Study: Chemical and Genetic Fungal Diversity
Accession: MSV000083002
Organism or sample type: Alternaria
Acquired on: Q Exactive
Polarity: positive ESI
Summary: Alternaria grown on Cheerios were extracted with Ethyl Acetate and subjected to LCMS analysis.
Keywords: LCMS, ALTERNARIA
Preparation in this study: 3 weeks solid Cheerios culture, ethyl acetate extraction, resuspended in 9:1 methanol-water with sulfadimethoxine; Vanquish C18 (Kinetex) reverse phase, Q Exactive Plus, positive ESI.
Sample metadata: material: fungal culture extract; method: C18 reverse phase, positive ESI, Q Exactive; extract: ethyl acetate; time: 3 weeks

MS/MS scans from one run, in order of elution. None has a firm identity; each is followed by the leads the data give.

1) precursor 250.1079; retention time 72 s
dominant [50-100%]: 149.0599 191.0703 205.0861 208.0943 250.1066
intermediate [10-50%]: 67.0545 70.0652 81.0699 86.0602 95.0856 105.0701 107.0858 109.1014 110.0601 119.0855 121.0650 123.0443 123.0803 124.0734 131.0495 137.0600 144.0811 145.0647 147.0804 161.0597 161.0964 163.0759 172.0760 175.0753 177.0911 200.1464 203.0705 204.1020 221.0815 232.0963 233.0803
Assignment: Composition C13H16NO4+; not identified further. A better scan would help confirm this. Estimated probability 0.90.
Peak assignments: 67.0545: C5H7+ (C8H9NO4 lost); 70.0652: C4H8N+ (C9H8O4 lost); 81.0699: C6H9+ (C7H7NO4 lost); 86.0602: C4H8NO+ (C9H8O3 lost); 95.0856: C7H11+ (C6H5NO4 lost); 105.0701: C8H9+ (C5H7NO4 lost); 107.0858: C8H11+ (C5H5NO4 lost); 109.1014: C8H13+ (C5H3NO4 lost); 110.0601: C6H8NO+ (C7H8O3 lost); 119.0855: C9H11+ (C4H5NO4 lost); 121.0650: C8H9O+ (C5H7NO3 lost); 123.0443: C7H7O2+ (C6H9NO2 lost); 123.0803: C8H11O+ (C5H5NO3 lost); 131.0495: C9H7O+ (C4H9NO3 lost); 137.0600: C8H9O2+ (C5H7NO2 lost); 144.0811: C10H10N+ (C3H6O4 lost); 145.0647: C10H9O+ (C3H7NO3 lost); 147.0804: C10H11O+ (C3H5NO3 lost); 149.0599: C9H9O2+ (C4H7NO2 lost); 161.0597: C10H9O2+ (C3H7NO2 lost); 161.0964: C11H13O+ (C2H3NO3 lost); 163.0759: C10H11O2+ (C3H5NO2 lost); 172.0760: C11H10NO+ (C2H6O3 lost); 175.0753: C11H11O2+ (C2H5NO2 lost); 177.0911: C11H13O2+ (C2H3NO2 lost); 191.0703: C11H11O3+ (C2H5NO lost); 203.0705: C12H11O3+ (CH5NO lost); 204.1020: C12H14NO2+ (CH2O2 lost); 205.0861: C12H13O3+ (CH3NO lost); 221.0815: C12H13O4+ (CH3N lost); 232.0963: C13H14NO3+ (H2O lost); 233.0803: C13H13O4+ (NH3 lost); 250.1066: C13H16NO4+ (precursor)

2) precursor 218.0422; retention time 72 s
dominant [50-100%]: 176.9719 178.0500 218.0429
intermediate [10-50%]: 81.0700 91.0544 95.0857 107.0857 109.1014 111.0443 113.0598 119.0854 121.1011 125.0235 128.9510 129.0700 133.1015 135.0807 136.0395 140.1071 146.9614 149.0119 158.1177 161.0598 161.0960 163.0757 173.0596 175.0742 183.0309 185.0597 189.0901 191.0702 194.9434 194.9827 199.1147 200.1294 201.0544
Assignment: Likely formula C9H9NO4 ([M+Na]+, ion C9H9NNaO4+).

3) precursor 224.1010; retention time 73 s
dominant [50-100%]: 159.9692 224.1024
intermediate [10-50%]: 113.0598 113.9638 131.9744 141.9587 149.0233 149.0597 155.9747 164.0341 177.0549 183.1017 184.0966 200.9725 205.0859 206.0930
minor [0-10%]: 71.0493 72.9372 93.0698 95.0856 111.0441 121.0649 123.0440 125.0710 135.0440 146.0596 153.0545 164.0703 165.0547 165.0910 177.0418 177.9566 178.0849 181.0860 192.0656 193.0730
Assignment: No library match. Formula: undetermined. Small ions: 153.0545 C8H9O3+, 125.0710 C6H9N2O+, 123.0440 C7H7O2+, 113.0598 C6H9O2+, 111.0441 C6H7O2+, 93.0698 C7H9+, 71.0493 C4H7O+.

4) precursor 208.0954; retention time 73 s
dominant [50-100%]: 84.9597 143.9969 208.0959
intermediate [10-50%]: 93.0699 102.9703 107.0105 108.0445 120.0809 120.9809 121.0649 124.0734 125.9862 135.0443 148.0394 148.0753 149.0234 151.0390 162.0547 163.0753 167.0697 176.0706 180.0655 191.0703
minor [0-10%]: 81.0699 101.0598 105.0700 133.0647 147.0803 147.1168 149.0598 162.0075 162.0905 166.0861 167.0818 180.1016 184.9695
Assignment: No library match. Formula: undetermined. Precursor loses C2H6O to 162.0547, C2H4O2 to 148.0753. Small ions: 167.0818 C8H11N2O2+, 148.0753 C9H10NO+, 121.0649 C8H9O+, 120.0809 C8H10N+, 108.0445 C6H6NO+, 105.0700 C8H9+, 101.0598 C5H9O2+, 93.0699 C7H9+, 81.0699 C6H9+. Possible markers: 120.0809 (phenylalanine immonium).

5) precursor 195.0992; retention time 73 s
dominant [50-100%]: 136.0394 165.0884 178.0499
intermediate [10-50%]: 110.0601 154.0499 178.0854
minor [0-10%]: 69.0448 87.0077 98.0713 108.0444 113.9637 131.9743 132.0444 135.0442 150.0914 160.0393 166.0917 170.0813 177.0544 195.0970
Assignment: Best ion formula, uncertain: C9H16NaO3+. A better scan would help confirm this. Much of the strong signal is not assigned to this ion.

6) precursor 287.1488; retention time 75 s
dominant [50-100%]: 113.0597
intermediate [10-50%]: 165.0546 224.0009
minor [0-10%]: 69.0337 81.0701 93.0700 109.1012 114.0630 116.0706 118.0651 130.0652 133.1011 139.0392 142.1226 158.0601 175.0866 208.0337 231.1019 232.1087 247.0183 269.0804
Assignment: Tentatively C=C(C)C(=O)OCCOCCOCCOC(=O)C(=C)C (C14H22O6, [M+H]+). Class: Carboxylic acids and derivatives. Estimated probability 0.67.
Peak assignments: 69.0337: C4H5O+; 113.0597: C6H9O2+ (C8H14O4 lost)
Candidates for C14H22O6 [M+H]+, with the chance of each: C=C(C)C(=O)OCCOCCOCCOC(=O)C(=C)C 0.67; other 0.33

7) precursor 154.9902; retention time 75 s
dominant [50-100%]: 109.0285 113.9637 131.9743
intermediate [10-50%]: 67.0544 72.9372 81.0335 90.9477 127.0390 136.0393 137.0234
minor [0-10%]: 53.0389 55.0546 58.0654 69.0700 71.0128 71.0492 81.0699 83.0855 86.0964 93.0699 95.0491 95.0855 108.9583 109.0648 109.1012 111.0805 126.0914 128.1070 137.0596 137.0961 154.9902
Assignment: Likely iron adduct ion: FeC4H7N2O+. Estimated probability 0.93.

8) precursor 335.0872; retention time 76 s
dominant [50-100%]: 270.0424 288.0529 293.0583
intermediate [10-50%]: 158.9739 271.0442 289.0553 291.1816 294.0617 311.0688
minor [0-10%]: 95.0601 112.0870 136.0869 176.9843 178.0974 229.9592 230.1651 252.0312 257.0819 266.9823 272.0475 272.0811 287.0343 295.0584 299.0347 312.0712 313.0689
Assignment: Likely calcium adduct ion: CaC11H21NO8+. Estimated probability 0.54.

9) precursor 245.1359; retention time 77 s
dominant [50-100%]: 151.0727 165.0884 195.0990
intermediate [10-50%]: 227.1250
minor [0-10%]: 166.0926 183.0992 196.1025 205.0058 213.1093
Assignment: Best ion formula, uncertain: C8H17N6O3+. Estimated probability 0.70.
Peak assignments: 165.0884: C6H9N6+ (C2H8O3 lost); 183.0992: C6H11N6O+ (C2H6O2 lost); 195.0990: C7H11N6O+ (CH6O2 lost); 213.1093: C7H13N6O2+ (CH4O lost); 227.1250: C8H15N6O2+ (H2O lost)
Candidates for C8H16N6O3 [M+H]+, with the chance of each: COCNc1nc(NCO)nc(NCOC)n1 0.30; COCN(COC)c1nc(N)nc(NCO)n1 0.18; other 0.52

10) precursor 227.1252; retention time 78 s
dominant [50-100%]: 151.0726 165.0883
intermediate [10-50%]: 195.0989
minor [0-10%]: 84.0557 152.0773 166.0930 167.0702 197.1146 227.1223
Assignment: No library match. Tentative formulas, best first: C10H20NaO4+ (score 0.10, explains 77%). Precursor loses CH4O to 195.0989.

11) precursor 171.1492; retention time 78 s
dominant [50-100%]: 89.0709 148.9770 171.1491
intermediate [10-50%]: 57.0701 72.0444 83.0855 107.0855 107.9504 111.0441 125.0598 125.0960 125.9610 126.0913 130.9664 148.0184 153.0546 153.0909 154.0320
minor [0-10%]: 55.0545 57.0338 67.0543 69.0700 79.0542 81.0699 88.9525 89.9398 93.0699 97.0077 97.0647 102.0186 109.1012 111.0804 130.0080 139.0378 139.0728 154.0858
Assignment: Best ion formula, uncertain: C9H19N2O+.

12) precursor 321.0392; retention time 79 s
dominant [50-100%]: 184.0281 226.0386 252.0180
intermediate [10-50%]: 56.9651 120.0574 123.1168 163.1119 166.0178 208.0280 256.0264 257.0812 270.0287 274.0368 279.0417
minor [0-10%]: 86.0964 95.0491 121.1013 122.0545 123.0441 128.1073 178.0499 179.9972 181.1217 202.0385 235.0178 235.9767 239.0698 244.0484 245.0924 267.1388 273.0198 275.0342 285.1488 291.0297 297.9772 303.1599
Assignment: Reads as metal adduct ion. Estimated probability 0.59.

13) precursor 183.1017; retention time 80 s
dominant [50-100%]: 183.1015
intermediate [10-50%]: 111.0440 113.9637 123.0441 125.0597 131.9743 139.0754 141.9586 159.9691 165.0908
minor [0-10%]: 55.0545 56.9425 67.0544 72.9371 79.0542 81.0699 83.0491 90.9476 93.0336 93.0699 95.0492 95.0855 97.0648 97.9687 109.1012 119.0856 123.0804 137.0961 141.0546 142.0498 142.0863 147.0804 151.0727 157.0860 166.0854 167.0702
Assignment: Likely formula C10H14O3 ([M+H]+, ion C10H15O3+).

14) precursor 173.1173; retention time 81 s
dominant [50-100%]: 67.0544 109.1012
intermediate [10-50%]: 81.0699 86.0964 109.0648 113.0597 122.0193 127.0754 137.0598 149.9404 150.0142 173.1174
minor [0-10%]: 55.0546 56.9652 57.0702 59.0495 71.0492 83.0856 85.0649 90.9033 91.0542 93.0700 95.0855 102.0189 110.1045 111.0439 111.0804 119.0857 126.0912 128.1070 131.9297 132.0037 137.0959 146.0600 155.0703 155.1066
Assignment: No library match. Formula: undetermined. Precursor loses C2H6O to 127.0754, CH2O2 + H2O to 109.1012. Small ions: 155.1066 C9H15O2+, 128.1070 C7H14NO+, 127.0754 C7H11O2+, 126.0912 C7H12NO+, 113.0597 C6H9O2+, 109.1012 C8H13+, 95.0855 C7H11+, 85.0649 C5H9O+, 83.0856 C6H11+, 81.0699 C6H9+, 71.0492 C4H7O+, 67.0544 C5H7+, 57.0702 C4H9+, 55.0546 C4H7+.

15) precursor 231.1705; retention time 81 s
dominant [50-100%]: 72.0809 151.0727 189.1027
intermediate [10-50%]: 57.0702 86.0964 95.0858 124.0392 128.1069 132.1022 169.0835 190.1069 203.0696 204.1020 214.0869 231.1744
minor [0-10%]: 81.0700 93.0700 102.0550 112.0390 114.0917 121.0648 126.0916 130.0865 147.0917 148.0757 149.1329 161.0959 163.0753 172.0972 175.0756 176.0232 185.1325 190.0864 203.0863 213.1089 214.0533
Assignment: Tentatively H-Ile-Val-OH, CCC(C)C(N)C(=O)NC(C(=O)O)C(C)C or a related isomer (C11H22N2O3, [M+H]+).
